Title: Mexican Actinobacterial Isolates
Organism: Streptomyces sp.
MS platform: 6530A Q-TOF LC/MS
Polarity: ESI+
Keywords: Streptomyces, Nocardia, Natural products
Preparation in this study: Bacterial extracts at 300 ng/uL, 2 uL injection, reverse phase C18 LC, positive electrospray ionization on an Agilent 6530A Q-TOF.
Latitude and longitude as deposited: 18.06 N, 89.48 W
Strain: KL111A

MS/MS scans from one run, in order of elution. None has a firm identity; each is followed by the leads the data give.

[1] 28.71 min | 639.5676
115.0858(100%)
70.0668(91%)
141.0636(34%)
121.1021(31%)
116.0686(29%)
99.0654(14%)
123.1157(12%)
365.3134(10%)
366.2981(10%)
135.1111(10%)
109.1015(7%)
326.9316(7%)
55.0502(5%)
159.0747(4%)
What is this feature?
Tentatively 5-amino-2-(7-henicosanoyloxydodecanoylamino)pentanoic acid, CCCCCCCCCCCCCCCCCCCCC(=O)OC(CCCCC)CCCCCC(=O)NC(CCCN)C(=O)O or a related isomer (C38H74N2O5, [M+H]+). Class: Carboxylic acids and derivatives. Confidence 0.52.
Peaks: m/z 70.0668 C4H8N+; m/z 109.1015 C8H13+; m/z 115.0858 C5H11N2O+; m/z 116.0686 C5H10NO2+; m/z 121.1021 C9H13+; m/z 123.1157 C9H15+; m/z 135.1111 C5H15N2O2+; m/z 141.0636 C6H9N2O2+; m/z 159.0747 C6H11N2O3+; m/z 365.3134 C22H41N2O2+; m/z 366.2981 C22H40NO3+

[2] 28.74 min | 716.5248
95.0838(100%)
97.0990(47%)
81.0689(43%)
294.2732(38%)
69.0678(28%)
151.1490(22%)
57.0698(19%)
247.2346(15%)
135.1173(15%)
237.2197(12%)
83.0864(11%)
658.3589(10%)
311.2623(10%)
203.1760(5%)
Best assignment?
Ion C39H75NO8P+, likely [M+NH4]+ of C39H71O8P; structure open. Class: Glycerophospholipids. Confidence 0.79.
Peaks: m/z 57.0698 C4H9+; m/z 69.0678 C5H9+; m/z 81.0689 C6H9+; m/z 83.0864 C6H11+; m/z 95.0838 C7H11+; m/z 135.1173 C10H15+; m/z 151.1490 C11H19+; m/z 237.2197 C16H29O+

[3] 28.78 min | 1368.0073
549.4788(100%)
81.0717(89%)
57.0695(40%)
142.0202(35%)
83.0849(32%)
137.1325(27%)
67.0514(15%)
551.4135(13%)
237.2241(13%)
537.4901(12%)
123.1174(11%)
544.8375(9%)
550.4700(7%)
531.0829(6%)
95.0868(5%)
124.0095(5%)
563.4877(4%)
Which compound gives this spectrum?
Small ions: 123.1174 C9H15+, 83.0849 C6H11+, 57.0695 C4H9+.

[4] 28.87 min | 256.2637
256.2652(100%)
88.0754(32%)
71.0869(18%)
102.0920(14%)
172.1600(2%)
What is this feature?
Tentatively 4-Dodecylmorpholine, CCCCCCCCCCCCN1CCOCC1 or a related isomer (C16H33NO, [M+H]+). Confidence 0.50.
Peaks: m/z 71.0869 C5H11+ loss of C11H23NO; m/z 88.0754 C4H10NO+ loss of C12H24; m/z 102.0920 C5H12NO+ loss of C11H22; m/z 256.2652 C16H34NO+ (precursor)
Chance of each structure: 4-Dodecylmorpholine, CCCCCCCCCCCCN1CCOCC1 as [M+H]+ (0.50); Palmitamide, CCCCCCCCCCCCCCCC(N)=O as [M+H]+ (0.08); Lauryldiethanolamine, CCCCCCCCCCCCN(CCO)CCO as [M+H-H2O]+ (0.07); other (0.35)

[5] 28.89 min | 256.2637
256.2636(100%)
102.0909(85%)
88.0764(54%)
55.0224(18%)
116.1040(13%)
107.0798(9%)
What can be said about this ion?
Ion C16H34NO+, likely [M+H]+ of C16H33NO; structure open. Confidence 0.92.
Peaks: m/z 88.0764 C4H10NO+ loss of C12H24; m/z 102.0909 C5H12NO+ loss of C11H22; m/z 256.2636 C16H34NO+ (precursor)
Chance of each structure for C16H33NO [M+H]+: Palmitamide, CCCCCCCCCCCCCCCC(N)=O (0.30); other (0.70)

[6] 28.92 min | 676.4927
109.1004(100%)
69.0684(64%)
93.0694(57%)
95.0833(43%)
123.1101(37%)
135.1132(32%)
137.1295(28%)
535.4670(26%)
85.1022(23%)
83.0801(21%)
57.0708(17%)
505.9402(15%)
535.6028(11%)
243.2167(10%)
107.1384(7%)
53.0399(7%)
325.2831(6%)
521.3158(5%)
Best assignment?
Ion formula probably C36H71NO8P+. Class: Glycerophospholipids. Confidence 0.89.
Peaks: m/z 53.0399 C4H5+; m/z 57.0708 C4H9+; m/z 69.0684 C5H9+; m/z 85.1022 C6H13+; m/z 93.0694 C7H9+; m/z 109.1004 C8H13+; m/z 535.4670 C34H63O4+ loss of C2H8NO4P

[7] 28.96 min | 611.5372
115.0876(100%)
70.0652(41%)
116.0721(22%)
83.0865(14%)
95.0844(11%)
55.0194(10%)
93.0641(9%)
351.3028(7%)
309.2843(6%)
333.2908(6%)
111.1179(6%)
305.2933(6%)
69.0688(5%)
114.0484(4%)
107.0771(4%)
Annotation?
Ion C36H71N2O5+, likely [M+H]+ of C36H70N2O5; structure open. Class: Carboxylic acids and derivatives. Confidence 0.93.
Peaks: m/z 55.0194 C3H3O+; m/z 69.0688 C5H9+; m/z 70.0652 C4H8N+; m/z 83.0865 C6H11+; m/z 93.0641 C2H9N2O2+; m/z 95.0844 C7H11+; m/z 111.1179 C8H15+; m/z 115.0876 C5H11N2O+; m/z 116.0721 C5H10NO2+; m/z 305.2933 C20H37N2+; m/z 333.2908 C21H37N2O+; m/z 351.3028 C21H39N2O2+
Chance of each structure for C36H70N2O5 [M+H]+: CCCCCCCCCCCCCC(CC(=O)NC(CCCN)C(=O)O)OC(=O)CCCCCCCCCCCC(C)C (in silico) (0.09); NAOrn 15:0/16:0, CCCCCCCCCCCCCCC(=O)OC(CCCCCCCC)CCCCCCC(=O)NC(CCCN)C(=O)O (0.05); CC(C)CCCCCCCCCCCC(=O)OC(CCCCCCCCCCC(C)C)CC(=O)NC(CCCN)C(=O)O (in silico) (0.03); other (0.83)

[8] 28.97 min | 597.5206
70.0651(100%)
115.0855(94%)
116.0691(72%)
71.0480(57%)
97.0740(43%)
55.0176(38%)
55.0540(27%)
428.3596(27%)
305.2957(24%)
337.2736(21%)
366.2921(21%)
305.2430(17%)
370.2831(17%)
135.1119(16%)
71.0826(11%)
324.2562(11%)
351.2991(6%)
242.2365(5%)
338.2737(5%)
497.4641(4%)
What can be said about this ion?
Ion C35H69N2O5+, likely [M+H]+ of C35H68N2O5; structure open. Class: Carboxylic acids and derivatives. Confidence 0.77.
Peaks: m/z 55.0176 C3H3O+; m/z 55.0540 C4H7+; m/z 70.0651 C4H8N+; m/z 71.0480 C4H7O+; m/z 97.0740 C5H9N2+; m/z 115.0855 C5H11N2O+; m/z 116.0691 C5H10NO2+; m/z 135.1119 C5H15N2O2+; m/z 305.2957 C20H37N2+; m/z 337.2736 C21H37O3+; m/z 351.2991 C21H39N2O2+; m/z 497.4641 C30H61N2O3+ loss of C5H8O2
Chance of each structure for C35H68N2O5 [M+H]+: 5-amino-2-(9-undecanoyloxynonadecanoylamino)pentanoic acid, CCCCCCCCCCC(=O)OC(CCCCCCCCCC)CCCCCCCC(=O)NC(CCCN)C(=O)O (0.27); 5-amino-2-(9-dodecanoyloxyoctadecanoylamino)pentanoic acid, CCCCCCCCCCCC(=O)OC(CCCCCCCCC)CCCCCCCC(=O)NC(CCCN)C(=O)O (0.11); 5-amino-2-(9-decanoyloxyicosanoylamino)pentanoic acid, CCCCCCCCCCCC(CCCCCCCC(=O)NC(CCCN)C(=O)O)OC(=O)CCCCCCCCC (0.09); 5-amino-2-(7-icosanoyloxydecanoylamino)pentanoic acid, CCCCCCCCCCCCCCCCCCCC(=O)OC(CCC)CCCCCC(=O)NC(CCCN)C(=O)O (0.07); CCCCCCCCCCCCC(=O)OC(CCCCCCCC)CCCCCCCC(=O)NC(CCCN)C(=O)O (0.06); other (0.40)

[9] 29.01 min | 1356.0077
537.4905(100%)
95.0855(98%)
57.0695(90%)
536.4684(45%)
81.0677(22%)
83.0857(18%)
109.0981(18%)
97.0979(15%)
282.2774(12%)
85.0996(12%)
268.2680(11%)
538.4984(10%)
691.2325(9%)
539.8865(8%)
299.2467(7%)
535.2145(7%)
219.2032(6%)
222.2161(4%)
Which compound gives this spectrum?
The ion is C72H145N2O16P2+. Class: Glycerophospholipids. This ion alone may not settle the call. Confidence 0.93.
Peaks: m/z 57.0695 C4H9+; m/z 83.0857 C6H11+; m/z 85.0996 C6H13+; m/z 95.0855 C7H11+; m/z 282.2774 C18H36NO+

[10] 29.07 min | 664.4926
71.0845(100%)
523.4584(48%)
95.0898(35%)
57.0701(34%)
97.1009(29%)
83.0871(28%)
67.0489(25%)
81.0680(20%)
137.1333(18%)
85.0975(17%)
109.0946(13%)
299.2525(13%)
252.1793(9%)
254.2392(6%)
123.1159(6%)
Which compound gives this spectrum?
Likely the lipid PE 30:0 (C35H70NO8P, [M+H]+). Confidence 0.90.
Peaks: m/z 57.0701 C4H9+; m/z 71.0845 C5H11+; m/z 81.0680 C6H9+; m/z 83.0871 C6H11+; m/z 97.1009 C7H13+; m/z 123.1159 C9H15+; m/z 137.1333 C10H17+; m/z 252.1793 C11H26NO5+

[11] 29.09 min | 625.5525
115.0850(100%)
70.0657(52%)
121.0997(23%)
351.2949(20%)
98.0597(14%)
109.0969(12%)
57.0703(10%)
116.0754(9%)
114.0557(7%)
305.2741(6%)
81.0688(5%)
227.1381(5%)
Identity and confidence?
Ion C37H73N2O5+, likely [M+H]+ of C37H72N2O5; structure open. Class: Carboxylic acids and derivatives. This scan alone may not settle the call. Confidence 0.93.
Peaks: m/z 57.0703 C4H9+; m/z 70.0657 C4H8N+; m/z 81.0688 C6H9+; m/z 98.0597 C5H8NO+; m/z 114.0557 C5H8NO2+; m/z 115.0850 C5H11N2O+; m/z 121.0997 C9H13+; m/z 227.1381 C11H19N2O3+
Chance of each structure for C37H72N2O5 [M+H]+: Ornithine-containing lipid, CC(C)CCCCCCCCCCCC(=O)OC(CCCCCCCCCCCC(C)C)CC(=O)NC(CCCN)C(=O)O (0.12); 5-amino-2-(9-decanoyloxydocosanoylamino)pentanoic acid, CCCCCCCCCCCCCC(CCCCCCCC(=O)NC(CCCN)C(=O)O)OC(=O)CCCCCCCCC (0.03); CCCCCCCCCCCCCCCC(=O)OC(CCCCCCCC)CCCCCCC(=O)NC(CCCN)C(=O)O (0.03); other (0.82)

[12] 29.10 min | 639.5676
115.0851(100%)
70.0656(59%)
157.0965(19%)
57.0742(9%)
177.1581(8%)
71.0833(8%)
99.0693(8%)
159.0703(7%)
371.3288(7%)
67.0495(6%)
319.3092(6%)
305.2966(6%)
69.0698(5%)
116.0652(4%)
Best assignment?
Tentatively 5-amino-2-(7-henicosanoyloxydodecanoylamino)pentanoic acid, CCCCCCCCCCCCCCCCCCCCC(=O)OC(CCCCC)CCCCCC(=O)NC(CCCN)C(=O)O or a related isomer (C38H74N2O5, [M+H]+). Class: Carboxylic acids and derivatives. Confidence 0.52.
Peaks: m/z 69.0698 C5H9+; m/z 70.0656 C4H8N+; m/z 115.0851 C5H11N2O+; m/z 157.0965 C7H13N2O2+; m/z 177.1581 C8H21N2O2+; m/z 305.2966 C20H37N2+; m/z 319.3092 C21H39N2+; m/z 371.3288 C21H43N2O3+

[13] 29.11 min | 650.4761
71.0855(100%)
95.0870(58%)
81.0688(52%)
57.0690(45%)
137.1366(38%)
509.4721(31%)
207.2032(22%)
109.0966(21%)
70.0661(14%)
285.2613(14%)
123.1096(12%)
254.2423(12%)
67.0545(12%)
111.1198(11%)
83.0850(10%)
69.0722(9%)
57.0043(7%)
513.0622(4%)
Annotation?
Ion formula probably C34H69NO8P+. Class: Glycerophospholipids. Confidence 0.81.
Peaks: m/z 57.0690 C4H9+; m/z 67.0545 C5H7+; m/z 70.0661 C4H8N+; m/z 71.0855 C5H11+; m/z 81.0688 C6H9+; m/z 83.0850 C6H11+; m/z 95.0870 C7H11+

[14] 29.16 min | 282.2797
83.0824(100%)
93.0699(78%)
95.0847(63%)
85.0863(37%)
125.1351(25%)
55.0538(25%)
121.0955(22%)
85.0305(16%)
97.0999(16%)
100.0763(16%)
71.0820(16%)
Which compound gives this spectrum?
The ion is C18H36NO+. Possibly formed in the source. Much of the strong signal is not assigned to this ion.

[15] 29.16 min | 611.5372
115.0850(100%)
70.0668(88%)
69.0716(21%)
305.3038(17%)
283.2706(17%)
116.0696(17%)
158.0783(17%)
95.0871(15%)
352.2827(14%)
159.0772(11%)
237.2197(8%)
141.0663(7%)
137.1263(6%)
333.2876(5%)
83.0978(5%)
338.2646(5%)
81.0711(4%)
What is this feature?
Ion C36H71N2O5+, likely [M+H]+ of C36H70N2O5; structure open. Class: Carboxylic acids and derivatives. Confidence 0.93.
Peaks: m/z 70.0668 C4H8N+; m/z 81.0711 C6H9+; m/z 95.0871 C7H11+; m/z 115.0850 C5H11N2O+; m/z 116.0696 C5H10NO2+; m/z 141.0663 C6H9N2O2+; m/z 159.0772 C6H11N2O3+; m/z 237.2197 C16H29O+; m/z 283.2706 C17H35N2O+; m/z 333.2876 C21H37N2O+; m/z 338.2646 C20H36NO3+; m/z 352.2827 C21H38NO3+
Chance of each structure for C36H70N2O5 [M+H]+: CCCCCCCCCCCCCC(CC(=O)NC(CCCN)C(=O)O)OC(=O)CCCCCCCCCCCC(C)C (in silico) (0.09); NAOrn 15:0/16:0, CCCCCCCCCCCCCCC(=O)OC(CCCCCCCC)CCCCCCC(=O)NC(CCCN)C(=O)O (0.05); CC(C)CCCCCCCCCCCC(=O)OC(CCCCCCCCCCC(C)C)CC(=O)NC(CCCN)C(=O)O (in silico) (0.03); other (0.83)

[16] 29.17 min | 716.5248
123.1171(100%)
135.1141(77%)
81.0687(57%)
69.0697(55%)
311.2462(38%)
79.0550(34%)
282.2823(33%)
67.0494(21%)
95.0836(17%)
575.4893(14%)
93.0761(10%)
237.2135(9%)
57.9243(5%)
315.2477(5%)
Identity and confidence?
Ion formula probably C39H75NO8P+. Class: Glycerophospholipids. Confidence 0.76.
Peaks: m/z 69.0697 C5H9+; m/z 79.0550 C6H7+; m/z 81.0687 C6H9+; m/z 95.0836 C7H11+; m/z 123.1171 C9H15+
Chance of each structure for C39H71O8P [M+NH4]+: CCCCC=CCCCCCCCC(=O)OCC(COP(=O)(O)OC)OC(=O)CCCCCCCCCC=CCC=CCCCCCC (0.10); CCCCC=CCCCCCCCC(=O)OCC(COP(=O)(O)OCC)OC(=O)CCCCCCCCCC=CCC=CCCCCC (0.06); other (0.84)
